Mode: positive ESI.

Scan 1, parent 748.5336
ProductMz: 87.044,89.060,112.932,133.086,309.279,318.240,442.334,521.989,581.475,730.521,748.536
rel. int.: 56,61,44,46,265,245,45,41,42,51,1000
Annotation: Ion formula probably C41H75NNaO9+. Another ion of the same compound would help confirm this. tR 564 s.

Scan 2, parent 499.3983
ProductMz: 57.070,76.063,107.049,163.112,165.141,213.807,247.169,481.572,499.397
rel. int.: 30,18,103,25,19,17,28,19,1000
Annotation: Ion C27H56NaO6+, likely [M+Na]+ of C27H56O6; structure open. Class: Organooxygen compounds. Another ion of the same compound would help confirm this. tR 557 s.

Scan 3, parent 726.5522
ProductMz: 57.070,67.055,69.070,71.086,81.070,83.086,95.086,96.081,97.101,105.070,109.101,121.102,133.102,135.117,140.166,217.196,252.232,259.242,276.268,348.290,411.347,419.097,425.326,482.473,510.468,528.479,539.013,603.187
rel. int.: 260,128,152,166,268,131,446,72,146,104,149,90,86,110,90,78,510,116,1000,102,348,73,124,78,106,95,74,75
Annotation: Ion formula probably C41H76NO9+. tR 565 s.
Possible structures (probability): Cordycerebroside B, CCCCCCCCCCCCC=CC(O)C(=O)NC(COC1OC(CO)C(O)C(O)C1O)C(O)C=CCC(CC)CC=C(C)CCCCCC as [M+H]+, p=0.05; CC(CCC(=O)O)CC(C)CC(C)C(=O)C=C(O)C(C)CC(C)CC=CC(C)C(O)C(C)C(O)CC1CC(C)C(C2CCC(C)(C(C)O)O2)O1 as [M+NH4]+, p=0.03; not listed, p=0.92

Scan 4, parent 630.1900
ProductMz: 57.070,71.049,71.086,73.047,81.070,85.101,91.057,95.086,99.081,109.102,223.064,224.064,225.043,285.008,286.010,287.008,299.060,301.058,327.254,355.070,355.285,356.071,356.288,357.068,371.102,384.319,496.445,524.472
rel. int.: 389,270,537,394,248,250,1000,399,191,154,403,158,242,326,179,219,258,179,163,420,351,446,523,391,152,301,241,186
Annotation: Fragments with one fitting formula: 95.086 C7H11+, 85.101 C6H13+, 71.086 C5H11+, 71.049 C4H7O+, 57.070 C4H9+. tR 556 s.

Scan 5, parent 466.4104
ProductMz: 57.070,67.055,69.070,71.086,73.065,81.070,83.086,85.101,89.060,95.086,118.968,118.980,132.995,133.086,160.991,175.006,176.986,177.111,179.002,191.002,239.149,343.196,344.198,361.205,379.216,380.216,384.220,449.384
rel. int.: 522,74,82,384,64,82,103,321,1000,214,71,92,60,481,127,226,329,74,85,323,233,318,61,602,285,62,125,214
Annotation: Losses from the precursor: NH3 to 449.384. Ion C25H56NO6+, likely [M+NH4]+ of C25H52O6; structure open. tR 552 s.
Possible structures for C25H52O6 [M+NH4]+ (probability): CCCCCCCCCCCCCCCOCCOCCOCCOCCOCCO, p=0.38; CCCCCCCCOCCOCCOCCOCCOCCOCCCCCCC, p=0.03; not listed, p=0.59

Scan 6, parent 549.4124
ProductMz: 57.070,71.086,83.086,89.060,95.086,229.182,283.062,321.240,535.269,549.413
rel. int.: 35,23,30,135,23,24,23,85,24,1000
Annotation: Fragments with one fitting formula: 95.086 C7H11+, 89.060 C4H9O2+, 83.086 C6H11+, 71.086 C5H11+, 57.070 C4H9+. Often a marker: 89.060 (polyethylene glycol unit); isomers are possible. tR 552 s.

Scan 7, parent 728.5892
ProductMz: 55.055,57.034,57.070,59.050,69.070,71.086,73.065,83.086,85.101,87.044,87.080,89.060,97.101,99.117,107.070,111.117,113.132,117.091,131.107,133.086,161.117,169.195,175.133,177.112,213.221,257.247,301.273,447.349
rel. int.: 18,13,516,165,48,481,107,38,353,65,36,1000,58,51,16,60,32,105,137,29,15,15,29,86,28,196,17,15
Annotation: Assigned ions: 257.247 C16H33O2+, 131.107 C7H15O2+, 85.101 C6H13+, 71.086 C5H11+, 59.050 C3H7O+, 57.070 C4H9+. [M+NH4]+ of C38H78O11; a weak lead is CCCCCCCCCCCCCCCCCCOCCOCCOCCOCCOCCOCCOCCOCCOCCOCCO or something close to it. tR 548 s.
Possible structures for C38H78O11 [M+NH4]+ (probability): CCCCCCCCCCCCCCCCCCOCCOCCOCCOCCOCCOCCOCCOCCOCCOCCO, p=0.67; not listed, p=0.33

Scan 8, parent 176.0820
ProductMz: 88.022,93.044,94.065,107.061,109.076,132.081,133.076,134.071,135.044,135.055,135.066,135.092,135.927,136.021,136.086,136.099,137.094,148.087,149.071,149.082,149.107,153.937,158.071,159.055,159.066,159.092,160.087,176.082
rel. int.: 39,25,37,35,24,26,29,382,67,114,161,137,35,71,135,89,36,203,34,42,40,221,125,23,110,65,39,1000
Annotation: Losses from the precursor: H2O to 158.071, CO to 148.087, C2H2O to 134.071. Ion formula C9H10N3O+; adduct and structure open. tR 549 s.

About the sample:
Source given for the study: food fermentation metagenome
Instrument: Q Exactive
Study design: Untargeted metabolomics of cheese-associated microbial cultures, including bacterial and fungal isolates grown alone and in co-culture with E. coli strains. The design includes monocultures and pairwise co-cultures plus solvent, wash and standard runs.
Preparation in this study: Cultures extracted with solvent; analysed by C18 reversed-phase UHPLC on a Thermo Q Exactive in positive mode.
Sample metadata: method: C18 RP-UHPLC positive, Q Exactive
Study: cheese cultures - Jan 2018
